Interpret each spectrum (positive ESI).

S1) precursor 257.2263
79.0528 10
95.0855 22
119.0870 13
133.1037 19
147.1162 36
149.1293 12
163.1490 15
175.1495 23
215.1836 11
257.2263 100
The ion is C19H29+. Retention time: 5.4 min.

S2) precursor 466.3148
147.1182 16
159.1148 17
172.1224 13
227.1458 16
319.2440 17
337.2515 36 C24H33O+
338.2559 12
412.2840 100 C26H38NO3+ loss of 3 H2O
413.2893 22
430.2943 62 C26H40NO4+ loss of 2 H2O
Tentative composition C26H44NO6+. Confidence 0.68. Retention time: 5.4 min.

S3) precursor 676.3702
110.0601 32 C6H8NO+
227.1393 32
319.2416 52 C24H31+
337.2511 36 C24H33O+
338.2557 37
446.3054 100 C30H40NO2+
464.3165 55 C30H42NO3+
482.3286 66
500.3376 86 C30H46NO5+
501.3417 55 C27H49O8+
Tentative composition C36H54NO11+. Confidence 0.69. Retention time: 5.4 min.

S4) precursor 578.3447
86.0974 24
104.1073 37 C5H14NO+
124.9991 45 C2H6O4P+
184.0741 100 C5H15NO4P+
542.3223 65 C28H49NO7P+ loss of 2 H2O
543.3317 19 C28H50NO7P+•
558.3210 17
559.3221 21
560.3338 67 C28H51NO8P+ loss of H2O
561.3350 18
Probably PC 20:2;O, C28H52NO9P, as [M+H]+. Confidence 0.73. Retention time: 5.4 min.

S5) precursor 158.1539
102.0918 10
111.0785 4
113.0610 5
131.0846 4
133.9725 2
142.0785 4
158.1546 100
Ion C9H20NO+, likely [M+H]+ of C9H19NO; structure open. Retention time: 5.4 min.

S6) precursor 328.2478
79.0547 2 C6H7+
83.0862 4 C6H11+
85.0281 36 C4H5O2+
96.0130 2
144.1003 7
167.1324 2
187.1451 2
189.0902 2
269.1777 7
328.2482 100 C18H34NO4+ precursor
Tentative composition C18H34NO4+. Confidence 0.88. Retention time: 5.4 min.

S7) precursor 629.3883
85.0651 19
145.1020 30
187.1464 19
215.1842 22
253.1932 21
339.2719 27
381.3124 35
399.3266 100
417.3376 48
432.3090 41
Tentative composition C33H57O11+. This scan alone may not settle the call. Retention time: 5.5 min.

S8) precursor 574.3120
104.1062 34 C5H14NO+
125.0007 13 C2H6O4P+
184.0732 100 C5H15NO4P+
185.0731 7
406.2019 8
542.3245 43
558.3108 19
560.3336 57
561.3340 7
574.3193 12 C28H49NO9P+ precursor
Tentative composition C28H49NO9P+. This scan alone may not settle the call. Confidence 0.85. Retention time: 5.5 min.
Candidates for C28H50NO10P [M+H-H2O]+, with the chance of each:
  2-(prostaglandin H2)-glycero-3-phosphocholine, CCCCCC(O)C=CC1C2CC(OO2)C1CC=CCCCC(=O)OC(CO)COP(=O)([O-])OCC[N+](C)(C)C 0.10
  2-(prostaglandin E2)-glycero-3-phosphocholine, CCCCCC(O)C=CC1C(O)CC(=O)C1CC=CCCCC(=O)OC(CO)COP(=O)([O-])OCC[N+](C)(C)C 0.10
  none of these 0.80

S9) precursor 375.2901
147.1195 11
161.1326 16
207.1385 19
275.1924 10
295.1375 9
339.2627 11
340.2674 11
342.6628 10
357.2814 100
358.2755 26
Tentative composition C24H39O3+. Retention time: 5.5 min.

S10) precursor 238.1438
136.1123 10 C9H14N+
137.0955 5 C9H13O+
148.0756 5 C9H10NO+ loss of C4H10O2
150.1271 4 C10H16N+ loss of C3H4O3
178.1225 87 C11H16NO+ loss of C2H4O2
179.1251 11
238.1443 100 C13H20NO3+ precursor
Ion C13H20NO3+, likely [M+H]+ of C13H19NO3; structure open. Confidence 0.86. Retention time: 5.5 min.

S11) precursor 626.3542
141.0171 18
339.2607 22
357.2742 29
381.3200 24
399.3270 19
414.3011 100 C26H40NO3+
415.3052 36
432.3119 73 C26H42NO4+
450.3206 29 C26H44NO5+
623.0234 27
Ion C32H52NO11+, likely [M+H]+ of C32H51NO11; structure open. Likely class: Steroids and steroid derivatives. Confidence 0.83. Retention time: 5.5 min.
Candidates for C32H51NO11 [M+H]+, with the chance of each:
  Glycochenodeoxycholic acid 3-glucuronide, CC(CCC(=O)NCC(=O)O)C1CCC2C3C(O)CC4CC(OC5OC(C(=O)O)C(O)C(O)C5O)CCC4(C)C3CCC12C 0.30
  CC(CCC(=O)NCC(=O)O)C1CCC2C3CCC4CC(OC5OC(C(=O)O)C(O)C(O)C5O)CCC4(C)C3CC(O)C12C (in silico) 0.03
  none of these 0.67

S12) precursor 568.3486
126.0219 11
147.1142 9
184.0728 18 C9H12O4+•
340.2701 9
356.2931 100 C24H38NO+
357.3000 21 C21H41O4+
374.3003 22
375.3148 11
392.3146 21 C24H42NO3+
393.3188 9
Ion C30H50NO9+, likely [M+H]+ of C30H49NO9; structure open. Confidence 0.78. Retention time: 5.5 min.
Candidates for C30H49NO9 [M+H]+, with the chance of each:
  CC(CCC(N)=O)C1CCC2C3CCC4CC(OC5OC(C(=O)O)C(O)C(O)C5O)CCC4(C)C3CC(O)C12C (in silico) 0.10
  CC(CCC(=O)O)C1CCC2C3CCC4CC(N)CCC4(C)C3CC(OC3OC(C(=O)O)C(O)C(O)C3O)C12C (in silico) 0.03
  none of these 0.87

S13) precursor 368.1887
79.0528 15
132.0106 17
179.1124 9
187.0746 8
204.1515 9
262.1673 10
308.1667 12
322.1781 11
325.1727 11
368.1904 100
Tentative composition C19H30NO4S+. The call may need more than this one scan. Retention time: 5.6 min.

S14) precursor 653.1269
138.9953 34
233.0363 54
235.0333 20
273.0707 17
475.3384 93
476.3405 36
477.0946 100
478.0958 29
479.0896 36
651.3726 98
Precursor loses C6H8O6 to 477.0946. No confident formula. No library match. Retention time: 5.6 min.

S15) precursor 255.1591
109.1035 6
125.0961 5 C8H13O+
139.0772 8
151.1481 15 C11H19+
167.1432 12 C11H19O+ loss of C3H4O3
195.1381 100 C12H19O2+ loss of C2H4O2
196.1442 10
213.0014 5
238.1530 5
255.1590 28 C14H23O4+ precursor
Ion C14H23O4+, likely [M+H]+ of C14H22O4; structure open. This scan alone may not settle the call. Confidence 0.85. Retention time: 5.6 min.

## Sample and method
Sample origin: Homo sapiens
Mass spectrometer: maXis 4G
Preparation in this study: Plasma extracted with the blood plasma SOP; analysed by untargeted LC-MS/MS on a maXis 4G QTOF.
Material: blood plasma
Clinical group: healthy
Study: Nobel twin study blood plasma
